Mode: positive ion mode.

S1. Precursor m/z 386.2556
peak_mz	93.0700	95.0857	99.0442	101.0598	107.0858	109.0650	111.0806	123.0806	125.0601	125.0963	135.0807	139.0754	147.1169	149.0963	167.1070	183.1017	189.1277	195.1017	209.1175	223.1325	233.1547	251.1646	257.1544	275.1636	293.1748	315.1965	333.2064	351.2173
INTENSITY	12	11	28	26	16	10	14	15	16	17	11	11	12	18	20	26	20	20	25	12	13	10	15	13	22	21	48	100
ann	C7H9+	C7H11+	C5H7O2+	C5H9O2+	C8H11+	C7H9O+	C7H11O+	C8H11O+	C7H9O2+	C8H13O+	C9H11O+	C8H11O2+	C11H15+	C10H13O+	C10H15O2+	C10H15O3+	C13H17O+	C11H15O3+	C12H17O3+	C13H19O3+	-	C15H23O3+	C17H21O2+	C17H23O3+	C17H25O4+	C20H27O3+	C20H29O4+	C20H31O5+
ID: Tentative composition C20H36NO6+. Confidence 0.85. Observed at 241 s.

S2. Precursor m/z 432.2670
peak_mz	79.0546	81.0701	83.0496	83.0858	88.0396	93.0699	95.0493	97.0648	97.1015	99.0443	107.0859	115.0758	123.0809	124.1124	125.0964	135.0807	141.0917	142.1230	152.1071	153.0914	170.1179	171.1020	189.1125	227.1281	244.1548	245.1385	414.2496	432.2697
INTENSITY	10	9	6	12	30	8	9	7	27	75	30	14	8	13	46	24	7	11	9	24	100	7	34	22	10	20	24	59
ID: Fragments with one fitting formula: 171.1020 C9H15O3+, 170.1179 C9H16NO2+, 152.1071 C9H14NO+, 142.1230 C8H16NO+, 141.0917 C8H13O2+, 135.0807 C9H11O+, 125.0964 C8H13O+, 124.1124 C8H14N+, 123.0809 C8H11O+, 115.0758 C6H11O2+, 107.0859 C8H11+, 99.0443 C5H7O2+, 97.1015 C7H13+, 95.0493 C6H7O+, 93.0699 C7H9+, 88.0396 C3H6NO2+, 83.0858 C6H11+, 83.0496 C5H7O+, 81.0701 C6H9+, 79.0546 C6H7+. Observed at 237 s.

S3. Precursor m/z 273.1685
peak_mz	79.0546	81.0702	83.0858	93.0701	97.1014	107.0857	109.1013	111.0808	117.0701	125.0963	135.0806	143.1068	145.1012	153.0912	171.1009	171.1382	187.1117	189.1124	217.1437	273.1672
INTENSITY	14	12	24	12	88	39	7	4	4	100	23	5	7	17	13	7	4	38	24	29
ann	C6H7+	C6H9+	C6H11+	C7H9+	C7H13+	C8H11+	C8H13+	C7H11O+	C9H9+	C8H13O+	C9H11O+	C8H15O2+	C11H13+	C9H13O2+	C9H15O3+	C10H19O2+	C13H15O+	C9H17O4+	C11H21O4+	precursor
ID: Likely formula C14H24O5 ([M+H]+, ion C14H25O5+). Confidence 0.84. Observed at 241 s.

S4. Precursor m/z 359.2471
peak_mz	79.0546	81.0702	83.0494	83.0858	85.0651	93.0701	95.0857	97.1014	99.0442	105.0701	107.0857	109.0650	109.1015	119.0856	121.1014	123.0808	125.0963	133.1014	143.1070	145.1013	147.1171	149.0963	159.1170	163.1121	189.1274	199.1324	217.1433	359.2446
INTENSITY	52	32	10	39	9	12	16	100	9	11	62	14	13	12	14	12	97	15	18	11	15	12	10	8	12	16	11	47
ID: Fragments with one fitting formula: 159.1170 C12H15+, 149.0963 C10H13O+, 147.1171 C11H15+, 145.1013 C11H13+, 143.1070 C8H15O2+, 133.1014 C10H13+, 125.0963 C8H13O+, 123.0808 C8H11O+, 121.1014 C9H13+, 119.0856 C9H11+, 109.1015 C8H13+, 109.0650 C7H9O+, 107.0857 C8H11+, 105.0701 C8H9+, 99.0442 C5H7O2+, 97.1014 C7H13+, 95.0857 C7H11+, 93.0701 C7H9+, 85.0651 C5H9O+, 83.0858 C6H11+, 83.0494 C5H7O+, 81.0702 C6H9+, 79.0546 C6H7+. Observed at 239 s.

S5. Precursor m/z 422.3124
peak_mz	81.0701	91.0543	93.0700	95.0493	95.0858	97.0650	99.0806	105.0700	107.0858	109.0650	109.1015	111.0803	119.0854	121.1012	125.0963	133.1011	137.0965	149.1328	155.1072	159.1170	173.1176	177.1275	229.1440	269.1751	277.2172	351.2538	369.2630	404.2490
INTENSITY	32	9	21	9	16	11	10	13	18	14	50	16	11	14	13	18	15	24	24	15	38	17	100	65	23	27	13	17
ann	C6H9+	C7H7+	C7H9+	C6H7O+	C7H11+	C6H9O+	C6H11O+	C8H9+	C8H11+	C7H9O+	C8H13+	C7H11O+	C9H11+	C9H13+	C8H13O+	C10H13+	C9H13O+	C11H17+	C9H15O2+	C12H15+	C9H17O3+	C12H17O+	C12H21O4+	-	C18H29O2+	C21H35O4+	C21H37O5+	-
ID: Probably MG 18:1;O3, C21H40O7, as [M+NH4]+. Confidence 0.71. Observed at 238 s.

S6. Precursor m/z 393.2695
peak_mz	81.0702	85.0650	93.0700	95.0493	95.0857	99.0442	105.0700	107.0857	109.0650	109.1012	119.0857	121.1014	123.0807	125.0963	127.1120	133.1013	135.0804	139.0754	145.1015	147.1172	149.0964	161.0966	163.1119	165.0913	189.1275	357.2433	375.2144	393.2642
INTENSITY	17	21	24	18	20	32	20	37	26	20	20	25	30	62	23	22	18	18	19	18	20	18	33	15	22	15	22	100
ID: Tentative formulas, best first: C17H37N4O6+ (95% of fragment height). Fragments with one fitting formula: 163.1119 C11H15O+, 149.0964 C10H13O+, 147.1172 C11H15+, 145.1015 C11H13+, 133.1013 C10H13+, 127.1120 C8H15O+, 125.0963 C8H13O+, 123.0807 C8H11O+, 121.1014 C9H13+, 119.0857 C9H11+, 109.1012 C8H13+, 109.0650 C7H9O+, 107.0857 C8H11+, 105.0700 C8H9+, 99.0442 C5H7O2+, 95.0857 C7H11+, 95.0493 C6H7O+, 93.0700 C7H9+, 85.0650 C5H9O+, 81.0702 C6H9+. Observed at 242 s.

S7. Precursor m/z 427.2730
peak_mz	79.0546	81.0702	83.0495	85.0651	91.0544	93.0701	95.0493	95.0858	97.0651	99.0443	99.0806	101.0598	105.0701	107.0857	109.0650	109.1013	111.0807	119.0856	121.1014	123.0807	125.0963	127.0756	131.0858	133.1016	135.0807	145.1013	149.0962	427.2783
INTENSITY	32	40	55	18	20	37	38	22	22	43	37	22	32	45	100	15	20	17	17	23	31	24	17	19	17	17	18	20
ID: Fragments with one fitting formula: 149.0962 C10H13O+, 145.1013 C11H13+, 135.0807 C9H11O+, 133.1016 C10H13+, 131.0858 C10H11+, 127.0756 C7H11O2+, 125.0963 C8H13O+, 123.0807 C8H11O+, 121.1014 C9H13+, 119.0856 C9H11+, 111.0807 C7H11O+, 109.1013 C8H13+, 109.0650 C7H9O+, 107.0857 C8H11+, 105.0701 C8H9+, 101.0598 C5H9O2+, 99.0806 C6H11O+, 99.0443 C5H7O2+, 97.0651 C6H9O+, 95.0858 C7H11+, 95.0493 C6H7O+, 93.0701 C7H9+, 91.0544 C7H7+, 85.0651 C5H9O+, 83.0495 C5H7O+, 81.0702 C6H9+, 79.0546 C6H7+. Possible markers: 91.0544 (benzyl or tropylium). Observed at 242 s.

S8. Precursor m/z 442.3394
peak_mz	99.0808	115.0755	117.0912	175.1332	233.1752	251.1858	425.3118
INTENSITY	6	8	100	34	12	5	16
ann	C6H11O+	C6H11O2+	C6H13O2+	C9H19O3+	C12H25O4+	C12H27O5+	C21H45O8+
ID: Likely PPG (7), CC(O)COC(C)COC(C)COC(C)COC(C)COC(C)COC(C)CO (C21H44O8, [M+NH4]+). Confidence 0.76. Observed at 241 s.
Ranked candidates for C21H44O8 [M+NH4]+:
PPG (7), CC(O)COC(C)COC(C)COC(C)COC(C)COC(C)COC(C)CO, p=0.76
CC(O)COCC(C)OCC(C)OCC(C)OCC(C)OCC(C)OCC(C)O, p=0.04
not listed, p=0.20

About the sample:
Species named by the depositors: Homo sapiens
Mass spectrometer: Q Exactive
Run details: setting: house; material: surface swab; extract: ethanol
Project: Homechem LCMS data
Repository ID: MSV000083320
